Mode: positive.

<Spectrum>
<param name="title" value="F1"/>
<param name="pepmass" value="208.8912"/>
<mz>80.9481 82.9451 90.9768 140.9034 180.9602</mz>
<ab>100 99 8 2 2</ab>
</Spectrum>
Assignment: Likely inorganic or metal-containing ion. Confidence 0.80. Elutes at 62 s.

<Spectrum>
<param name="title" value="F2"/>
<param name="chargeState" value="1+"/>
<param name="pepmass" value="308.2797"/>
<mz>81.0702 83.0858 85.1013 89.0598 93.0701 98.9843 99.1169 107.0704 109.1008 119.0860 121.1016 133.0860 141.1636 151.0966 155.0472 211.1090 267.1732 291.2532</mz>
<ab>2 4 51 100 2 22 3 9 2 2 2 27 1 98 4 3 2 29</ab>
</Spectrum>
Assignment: Tentatively 2-[2-(2-decoxyethoxy)ethoxy]ethanol, CCCCCCCCCCOCCOCCOCCO or a related isomer (C16H34O4, [M+NH4]+). Likely class: Organooxygen compounds. Confidence 0.56. Elutes at 645 s.
Fragment ions: 85.1013 C6H13+ | 107.0704 C4H11O3+ | 151.0966 C6H15O4+ | 291.2532 C16H35O4+ loss of NH3
Ranked candidates for C16H34O4 [M+NH4]+: 2-[2-(2-decoxyethoxy)ethoxy]ethanol, CCCCCCCCCCOCCOCCOCCO (56%) | 2-[2-[2-(8-methylnonoxy)ethoxy]ethoxy]ethanol, CC(C)CCCCCCCOCCOCCOCCO (11%) | none of these (33%)

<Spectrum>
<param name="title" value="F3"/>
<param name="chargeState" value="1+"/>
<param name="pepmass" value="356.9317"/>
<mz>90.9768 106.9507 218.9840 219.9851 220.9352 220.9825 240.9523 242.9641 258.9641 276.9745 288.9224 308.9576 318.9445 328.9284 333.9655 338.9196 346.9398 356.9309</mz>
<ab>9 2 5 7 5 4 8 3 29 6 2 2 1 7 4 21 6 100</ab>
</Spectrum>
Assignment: Likely inorganic or metal-containing ion. Confidence 0.65. Elutes at 58 s.

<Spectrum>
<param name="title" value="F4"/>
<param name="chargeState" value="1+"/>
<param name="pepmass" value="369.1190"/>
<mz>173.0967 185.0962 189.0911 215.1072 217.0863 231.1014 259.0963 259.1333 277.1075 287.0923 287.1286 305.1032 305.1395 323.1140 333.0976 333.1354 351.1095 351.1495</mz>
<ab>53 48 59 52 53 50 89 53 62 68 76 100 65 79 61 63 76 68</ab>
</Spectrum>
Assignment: Tentative composition C17H21O9+. Confidence 0.68. Elutes at 276 s.
Fragment ions: 173.0967 C12H13O+ | 185.0962 C13H13O+ | 189.0911 C12H13O2+ | 215.1072 C14H15O2+ | 217.0863 C13H13O3+ | 231.1014 C14H15O3+ | 259.0963 C15H15O4+ | 277.1075 C15H17O5+ loss of C2H4O4 | 287.0923 C16H15O5+ loss of CH6O4 | 305.1032 C16H17O6+ loss of CH2O2 + H2O | 333.0976 C17H17O7+ loss of 2 H2O

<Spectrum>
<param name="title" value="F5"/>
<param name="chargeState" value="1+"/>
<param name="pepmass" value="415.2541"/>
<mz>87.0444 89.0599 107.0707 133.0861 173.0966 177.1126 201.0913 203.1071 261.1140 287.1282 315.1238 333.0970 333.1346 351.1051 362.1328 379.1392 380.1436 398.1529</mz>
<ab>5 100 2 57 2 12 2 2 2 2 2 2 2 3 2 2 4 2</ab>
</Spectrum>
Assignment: Likely Nonaethylene glycol, OCCOCCOCCOCCOCCOCCOCCOCCOCCO (C18H38O10, [M+H]+). Likely class: Organooxygen compounds. Confidence 0.89. Elutes at 271 s.
Fragment ions: 87.0444 C4H7O2+ | 89.0599 C4H9O2+ (piece *CCOCCO) | 133.0861 C6H13O3+ (piece *CCOCCOCCO) | 177.1126 C8H17O4+ (piece *CCOCCOCCOCCO)
Ranked candidates for C18H38O10 [M+H]+: Nonaethylene glycol, OCCOCCOCCOCCOCCOCCOCCOCCOCCO (89%) | none of these (11%)

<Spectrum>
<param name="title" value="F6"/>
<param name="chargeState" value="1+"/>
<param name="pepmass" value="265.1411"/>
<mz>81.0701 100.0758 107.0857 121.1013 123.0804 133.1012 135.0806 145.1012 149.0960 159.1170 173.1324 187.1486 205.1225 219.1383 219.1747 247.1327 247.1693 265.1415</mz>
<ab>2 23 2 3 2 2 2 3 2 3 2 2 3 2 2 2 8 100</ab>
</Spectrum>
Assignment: Tentative composition C13H22NaO4+. Elutes at 589 s.

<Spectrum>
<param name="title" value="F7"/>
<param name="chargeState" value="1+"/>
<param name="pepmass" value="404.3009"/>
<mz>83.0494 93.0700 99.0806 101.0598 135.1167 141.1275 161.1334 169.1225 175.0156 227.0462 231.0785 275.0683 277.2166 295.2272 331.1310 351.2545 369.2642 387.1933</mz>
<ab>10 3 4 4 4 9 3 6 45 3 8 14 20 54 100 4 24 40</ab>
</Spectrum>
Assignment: Losses from the precursor: H2O + NH3 to 369.2642. Small ions: 169.1225 C10H17O2+, 141.1275 C9H17O+, 83.0494 C5H7O+. Elutes at 605 s.

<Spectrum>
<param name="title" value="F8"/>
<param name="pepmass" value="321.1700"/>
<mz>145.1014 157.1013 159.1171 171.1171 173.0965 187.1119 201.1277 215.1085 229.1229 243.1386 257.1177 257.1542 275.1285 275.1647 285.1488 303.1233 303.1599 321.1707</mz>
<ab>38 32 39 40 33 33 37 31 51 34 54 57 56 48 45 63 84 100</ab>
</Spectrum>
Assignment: Ion C18H25O5+, likely [M+H]+ of C18H24O5; structure open. Confidence 0.88. Elutes at 411 s.
Fragment ions: 145.1014 C11H13+ | 157.1013 C12H13+ | 159.1171 C12H15+ | 171.1171 C13H15+ | 173.0965 C12H13O+ | 187.1119 C13H15O+ | 201.1277 C14H17O+ | 229.1229 C15H17O2+ loss of C3H8O3 | 243.1386 C16H19O2+ loss of C2H6O3 | 257.1177 C16H17O3+ loss of C2H8O2 | 257.1542 C17H21O2+ loss of CH2O2 + H2O | 275.1285 C16H19O4+ loss of C2H6O | 275.1647 C17H23O3+ loss of CH2O2 | 285.1488 C18H21O3+ loss of 2 H2O | 303.1599 C18H23O4+ loss of H2O | 321.1707 C18H25O5+ (precursor)

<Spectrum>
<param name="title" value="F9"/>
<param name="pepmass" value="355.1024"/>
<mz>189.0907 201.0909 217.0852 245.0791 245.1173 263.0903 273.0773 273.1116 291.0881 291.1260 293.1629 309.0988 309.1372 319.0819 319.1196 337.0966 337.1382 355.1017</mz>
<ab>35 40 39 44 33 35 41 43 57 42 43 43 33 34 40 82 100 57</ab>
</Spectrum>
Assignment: Likely calcium adduct ion: CaC14H23N2O4S+. Confidence 0.54. Elutes at 217 s.

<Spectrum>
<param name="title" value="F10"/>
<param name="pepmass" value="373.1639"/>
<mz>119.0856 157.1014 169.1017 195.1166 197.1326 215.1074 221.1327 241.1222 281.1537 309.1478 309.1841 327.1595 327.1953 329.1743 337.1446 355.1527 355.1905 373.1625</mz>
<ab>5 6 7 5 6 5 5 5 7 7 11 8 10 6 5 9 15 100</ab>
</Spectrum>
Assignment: Tentative composition C19H26NaO6+. Another ion of the same compound would help confirm this. Confidence 0.66. Elutes at 500 s.
Fragment ions: 119.0856 C9H11+ | 157.1014 C12H13+ | 169.1017 C13H13+ | 195.1166 C15H15+ | 197.1326 C15H17+ | 215.1074 C14H15O2+ | 221.1327 C17H17+ | 241.1222 C16H17O2+ | 281.1537 C19H21O2+ loss of H5NaO4 | 355.1527 C19H24NaO5+ loss of H2O | 373.1625 C19H26NaO6+ (precursor)

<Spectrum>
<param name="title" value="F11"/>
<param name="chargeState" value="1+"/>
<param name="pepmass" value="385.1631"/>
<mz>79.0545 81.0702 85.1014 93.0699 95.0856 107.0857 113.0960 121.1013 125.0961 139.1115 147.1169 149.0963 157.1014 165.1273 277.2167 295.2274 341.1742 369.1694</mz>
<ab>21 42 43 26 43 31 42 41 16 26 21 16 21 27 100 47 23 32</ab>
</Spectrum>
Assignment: Tentative composition C20H26NaO6+. Another ion of the same compound would help confirm this. Confidence 0.50. Elutes at 505 s.
Fragment ions: 79.0545 C6H7+ | 81.0702 C6H9+ | 85.1014 C6H13+ | 93.0699 C7H9+ | 95.0856 C7H11+ | 107.0857 C8H11+ | 113.0960 C7H13O+ | 121.1013 C9H13+ | 125.0961 C8H13O+ | 139.1115 C9H15O+ | 147.1169 C11H15+ | 149.0963 C10H13O+ | 157.1014 C12H13+ | 165.1273 C11H17O+

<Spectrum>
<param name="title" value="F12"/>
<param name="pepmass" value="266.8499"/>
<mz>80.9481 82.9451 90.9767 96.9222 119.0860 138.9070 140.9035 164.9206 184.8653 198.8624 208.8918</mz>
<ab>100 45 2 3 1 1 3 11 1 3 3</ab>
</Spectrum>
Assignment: Likely inorganic or metal-containing ion. Confidence 0.80. Elutes at 63 s.

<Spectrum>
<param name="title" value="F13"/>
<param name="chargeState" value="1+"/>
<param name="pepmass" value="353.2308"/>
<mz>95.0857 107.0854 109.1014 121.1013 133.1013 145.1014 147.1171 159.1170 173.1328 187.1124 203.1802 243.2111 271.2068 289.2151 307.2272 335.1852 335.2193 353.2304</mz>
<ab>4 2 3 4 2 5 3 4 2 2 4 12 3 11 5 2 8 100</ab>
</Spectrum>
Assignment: Losses from the precursor: H2O to 335.2193, CH2O2 + H2O to 289.2151. Small ions: 173.1328 C13H17+, 159.1170 C12H15+, 147.1171 C11H15+, 145.1014 C11H13+, 133.1013 C10H13+, 121.1013 C9H13+, 109.1014 C8H13+, 107.0854 C8H11+, 95.0857 C7H11+. Elutes at 557 s.

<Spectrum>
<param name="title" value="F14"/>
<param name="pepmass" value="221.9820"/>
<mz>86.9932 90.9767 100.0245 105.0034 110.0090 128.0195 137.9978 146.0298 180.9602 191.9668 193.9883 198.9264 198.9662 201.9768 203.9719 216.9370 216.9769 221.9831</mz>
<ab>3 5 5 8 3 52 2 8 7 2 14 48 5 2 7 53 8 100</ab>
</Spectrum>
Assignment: Losses from the precursor: H2O to 203.9719, CO to 193.9883. Elutes at 59 s.

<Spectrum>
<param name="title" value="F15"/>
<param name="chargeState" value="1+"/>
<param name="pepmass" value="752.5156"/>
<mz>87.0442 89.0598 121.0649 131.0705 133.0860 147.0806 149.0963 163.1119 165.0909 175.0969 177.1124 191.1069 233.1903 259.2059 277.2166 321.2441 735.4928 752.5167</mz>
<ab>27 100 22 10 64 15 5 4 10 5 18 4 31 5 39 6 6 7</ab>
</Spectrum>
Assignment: Tentatively CC(C)(C)CC(C)(C)c1ccc(OCCOCCOCCOCCOCCOCCOCCOCCOCCOCCOCCOCCO)cc1 (C38H70O13, [M+NH4]+). Likely class: Benzene and substituted derivatives. Confidence 0.59. Elutes at 647 s.
Fragment ions: 87.0442 C4H7O2+ | 89.0598 C4H9O2+ | 121.0649 C8H9O+ | 131.0705 C6H11O3+ | 133.0860 C6H13O3+ | 147.0806 C10H11O+ | 149.0963 C10H13O+ | 165.0909 C10H13O2+ | 175.0969 C8H15O4+ | 177.1124 C8H17O4+ | 191.1069 C12H15O2+ | 233.1903 C16H25O+ | 259.2059 C18H27O+ | 277.2166 C18H29O2+ | 752.5167 C38H74NO13+ (precursor)
Ranked candidates for C38H70O13 [M+NH4]+: CC(C)(C)CC(C)(C)c1ccc(OCCOCCOCCOCCOCCOCCOCCOCCOCCOCCOCCOCCO)cc1 (59%) | CCCCCCCCc1ccc(OCCOCCOCCOCCOCCOCCOCCOCCOCCOCCOCCOCCO)cc1 (8%) | none of these (33%)

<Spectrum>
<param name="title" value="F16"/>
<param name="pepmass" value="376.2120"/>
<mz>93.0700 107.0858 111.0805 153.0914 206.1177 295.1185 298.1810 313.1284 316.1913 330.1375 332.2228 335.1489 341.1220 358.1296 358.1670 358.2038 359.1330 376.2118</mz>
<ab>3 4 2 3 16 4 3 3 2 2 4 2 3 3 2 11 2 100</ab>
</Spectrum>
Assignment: Ion C21H30NO5+, likely [M+H]+ of C21H29NO5; structure open. Confidence 0.72. Elutes at 347 s.
Fragment ions: 93.0700 C7H9+ | 107.0858 C8H11+ | 111.0805 C7H11O+ | 153.0914 C9H13O2+ | 206.1177 C12H16NO2+ | 298.1810 C19H24NO2+ loss of C2H6O3 | 316.1913 C19H26NO3+ loss of C2H4O2 | 332.2228 C20H30NO3+ loss of CO2 | 376.2118 C21H30NO5+ (precursor)

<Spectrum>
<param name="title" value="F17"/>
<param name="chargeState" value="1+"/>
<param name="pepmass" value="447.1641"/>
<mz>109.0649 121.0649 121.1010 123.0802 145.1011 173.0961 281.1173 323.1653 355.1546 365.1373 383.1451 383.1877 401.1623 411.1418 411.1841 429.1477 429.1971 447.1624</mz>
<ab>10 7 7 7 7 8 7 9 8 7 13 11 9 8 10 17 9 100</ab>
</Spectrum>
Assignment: Tentative composition C21H28NaO9+. Another ion of the same compound would help confirm this. Confidence 0.72. Elutes at 377 s.
Fragment ions: 109.0649 C7H9O+ | 121.0649 C8H9O+ | 121.1010 C9H13+ | 123.0802 C8H11O+ | 145.1011 C11H13+ | 173.0961 C12H13O+ | 281.1173 C18H17O3+ | 355.1546 C21H23O5+ loss of H5NaO4 | 447.1624 C21H28NaO9+ (precursor)

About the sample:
Source given for the study: environmental samples
Instrument: Q Exactive
Study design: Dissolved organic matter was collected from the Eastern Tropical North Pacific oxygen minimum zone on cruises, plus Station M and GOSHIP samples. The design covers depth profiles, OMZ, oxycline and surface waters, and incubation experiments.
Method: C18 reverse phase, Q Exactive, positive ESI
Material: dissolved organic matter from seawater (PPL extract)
Extract: solid phase extraction (PPL), methanol
Project: Lab ETNP 2017 and 2018
